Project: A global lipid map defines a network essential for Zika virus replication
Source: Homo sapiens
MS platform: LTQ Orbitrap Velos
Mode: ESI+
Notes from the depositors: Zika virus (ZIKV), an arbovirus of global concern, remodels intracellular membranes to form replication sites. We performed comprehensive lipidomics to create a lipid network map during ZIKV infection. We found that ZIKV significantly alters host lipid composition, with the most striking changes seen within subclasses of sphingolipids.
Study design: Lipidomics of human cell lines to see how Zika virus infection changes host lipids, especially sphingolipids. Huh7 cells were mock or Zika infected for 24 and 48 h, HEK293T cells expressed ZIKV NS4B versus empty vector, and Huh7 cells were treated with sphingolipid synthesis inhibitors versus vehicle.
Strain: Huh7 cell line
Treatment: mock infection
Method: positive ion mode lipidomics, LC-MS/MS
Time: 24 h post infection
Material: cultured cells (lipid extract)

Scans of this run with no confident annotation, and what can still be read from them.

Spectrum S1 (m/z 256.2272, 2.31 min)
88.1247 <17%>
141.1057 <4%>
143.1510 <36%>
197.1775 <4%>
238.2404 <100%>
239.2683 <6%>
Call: Best ion formula, uncertain: C15H30NO2+. This scan alone may not settle the call. Some main peaks are unassigned, so the spectrum may be mixed.

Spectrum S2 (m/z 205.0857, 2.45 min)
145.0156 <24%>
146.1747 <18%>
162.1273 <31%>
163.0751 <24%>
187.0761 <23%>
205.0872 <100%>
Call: Best ion formula, uncertain: C12H13O3+.

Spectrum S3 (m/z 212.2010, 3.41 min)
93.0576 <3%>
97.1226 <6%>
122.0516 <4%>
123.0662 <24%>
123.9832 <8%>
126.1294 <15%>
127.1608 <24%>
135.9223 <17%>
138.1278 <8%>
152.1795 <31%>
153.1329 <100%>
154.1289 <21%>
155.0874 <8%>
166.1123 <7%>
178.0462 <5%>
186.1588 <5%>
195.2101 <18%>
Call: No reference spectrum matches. Formula: undetermined. Neutral losses: C2H4O2 to 152.1795. Fragments with one fitting formula: 138.1278 C9H16N+.

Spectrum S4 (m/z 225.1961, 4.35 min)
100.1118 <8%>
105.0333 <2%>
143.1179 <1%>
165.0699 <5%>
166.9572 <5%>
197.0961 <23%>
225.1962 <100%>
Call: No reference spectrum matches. Formula: undetermined. Fragments with one fitting formula: 143.1179 C7H15N2O+, 100.1118 C6H14N+.

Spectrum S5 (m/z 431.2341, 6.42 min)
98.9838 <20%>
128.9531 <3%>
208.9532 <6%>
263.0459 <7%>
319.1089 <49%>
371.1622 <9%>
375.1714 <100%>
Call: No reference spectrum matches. Tentative formulas, best first: C25H36O4P+, score 0.24. Neutral losses: C4H8 to 375.1714.

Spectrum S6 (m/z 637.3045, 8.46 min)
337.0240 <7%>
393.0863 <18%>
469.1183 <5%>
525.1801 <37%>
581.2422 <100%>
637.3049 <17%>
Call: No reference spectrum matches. Tentative formulas, best first: C29H49O15+, score 0.77; C28H46N4NaO11+, score 0.18. The first would be C29H48O15 as [M+H]+. If C29H49O15+: fragments: 581.2422 C25H41O15+, 525.1801 C21H33O15+, 469.1183 C17H25O15+, 393.0863 C11H21O15+, 337.0240 C7H13O15+. Neutral losses: C4H8 to 581.2422.

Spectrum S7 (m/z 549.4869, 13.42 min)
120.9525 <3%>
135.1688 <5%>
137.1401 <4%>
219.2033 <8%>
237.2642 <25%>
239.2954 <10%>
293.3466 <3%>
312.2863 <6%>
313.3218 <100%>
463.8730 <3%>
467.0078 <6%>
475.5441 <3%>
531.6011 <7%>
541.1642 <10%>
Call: The ion is C35H65O4+. This scan alone may not settle the call. Some main peaks are unassigned, so the spectrum may be mixed.

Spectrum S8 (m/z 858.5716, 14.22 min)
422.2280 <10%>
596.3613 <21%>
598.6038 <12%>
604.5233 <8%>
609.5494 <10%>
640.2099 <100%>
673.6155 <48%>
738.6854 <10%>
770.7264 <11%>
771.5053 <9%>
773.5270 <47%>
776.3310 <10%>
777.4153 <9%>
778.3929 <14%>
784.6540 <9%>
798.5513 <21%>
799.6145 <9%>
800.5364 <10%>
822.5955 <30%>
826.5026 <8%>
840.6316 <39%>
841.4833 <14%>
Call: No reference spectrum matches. Formula: undetermined. Neutral losses: HCl to 822.5955, C2H4O2 to 798.5513.

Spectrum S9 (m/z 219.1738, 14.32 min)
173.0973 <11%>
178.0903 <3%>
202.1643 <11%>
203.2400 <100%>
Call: Best ion formula, uncertain: C15H23O+. Some main peaks are unassigned, so the spectrum may be mixed.

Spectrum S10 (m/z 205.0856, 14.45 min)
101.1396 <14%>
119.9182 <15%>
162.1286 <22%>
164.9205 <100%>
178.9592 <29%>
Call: Best ion formula, uncertain: C12H13O3+.

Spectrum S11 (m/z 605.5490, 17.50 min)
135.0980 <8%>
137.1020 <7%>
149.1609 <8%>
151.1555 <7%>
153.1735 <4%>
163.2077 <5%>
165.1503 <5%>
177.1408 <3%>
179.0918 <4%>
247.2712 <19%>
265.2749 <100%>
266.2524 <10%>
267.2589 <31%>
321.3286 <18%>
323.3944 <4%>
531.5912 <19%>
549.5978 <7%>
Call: The ion is C39H73O4+. This scan alone may not settle the call.

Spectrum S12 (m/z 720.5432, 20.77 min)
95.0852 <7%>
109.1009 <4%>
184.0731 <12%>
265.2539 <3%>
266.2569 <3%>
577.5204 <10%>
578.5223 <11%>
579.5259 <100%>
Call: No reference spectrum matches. Formula: undetermined. Neutral losses: C2H8NO4P to 579.5259. Fragments with one fitting formula: 95.0852 C7H11+.

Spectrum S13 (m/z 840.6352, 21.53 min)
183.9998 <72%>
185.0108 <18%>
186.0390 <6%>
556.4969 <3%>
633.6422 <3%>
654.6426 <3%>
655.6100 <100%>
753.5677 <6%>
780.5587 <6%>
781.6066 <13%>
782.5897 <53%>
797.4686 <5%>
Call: Tentatively the lipid PC 40:4 (C48H88NO8P, [M+H]+). The selected precursor is its M+2 isotope peak. Estimated probability 0.51.

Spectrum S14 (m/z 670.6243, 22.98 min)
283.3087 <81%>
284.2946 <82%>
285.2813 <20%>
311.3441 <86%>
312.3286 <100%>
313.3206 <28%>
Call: Best ion formula, uncertain: C41H82NO5+. The selected precursor is its M+2 isotope peak.

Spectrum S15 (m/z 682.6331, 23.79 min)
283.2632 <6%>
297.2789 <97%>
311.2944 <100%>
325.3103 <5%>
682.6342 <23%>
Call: Best ion formula, uncertain: C42H84NO5+. Estimated probability 0.64.
Possible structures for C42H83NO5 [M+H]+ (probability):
30% CCCCCCCCCCCCCCCCCC(=O)OCCN(CCO)CCOC(=O)CCCCCCCCCCCCCCCCC
70% something else
Peak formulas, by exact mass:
283.2632 C18H35O2+
297.2789 C19H37O2+
311.2944 C20H39O2+
325.3103 C21H41O2+
682.6342 precursor

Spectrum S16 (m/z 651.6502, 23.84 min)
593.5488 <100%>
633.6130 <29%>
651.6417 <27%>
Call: Likely inorganic or metal-containing ion. Estimated probability 0.65.

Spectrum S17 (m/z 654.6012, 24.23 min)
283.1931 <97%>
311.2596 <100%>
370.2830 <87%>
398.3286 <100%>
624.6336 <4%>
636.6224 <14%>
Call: Best ion formula, uncertain: C40H80NO5+.

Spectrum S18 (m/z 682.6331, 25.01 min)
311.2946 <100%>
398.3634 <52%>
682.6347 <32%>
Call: [M+H]+ of C42H83NO5; probably CCCCCCCCCCCCCCCCCC(=O)OCCN(CCO)CCOC(=O)CCCCCCCCCCCCCCCCC or a near isomer. Class: Fatty Acyls. Estimated probability 0.74.
Possible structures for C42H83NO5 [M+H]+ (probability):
74% CCCCCCCCCCCCCCCCCC(=O)OCCN(CCO)CCOC(=O)CCCCCCCCCCCCCCCCC
26% something else
Peak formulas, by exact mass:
311.2946 C20H39O2+
398.3634 C24H48NO3+
682.6347 precursor

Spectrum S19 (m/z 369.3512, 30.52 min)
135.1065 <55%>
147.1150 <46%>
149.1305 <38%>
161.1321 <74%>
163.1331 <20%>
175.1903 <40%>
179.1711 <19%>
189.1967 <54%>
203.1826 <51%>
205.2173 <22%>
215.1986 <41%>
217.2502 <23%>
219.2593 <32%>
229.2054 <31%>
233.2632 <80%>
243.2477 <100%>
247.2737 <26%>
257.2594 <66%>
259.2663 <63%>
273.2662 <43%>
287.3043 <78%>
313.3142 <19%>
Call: The ion is C27H45+. This scan alone may not settle the call. Some main peaks are unassigned, so the spectrum may be mixed.
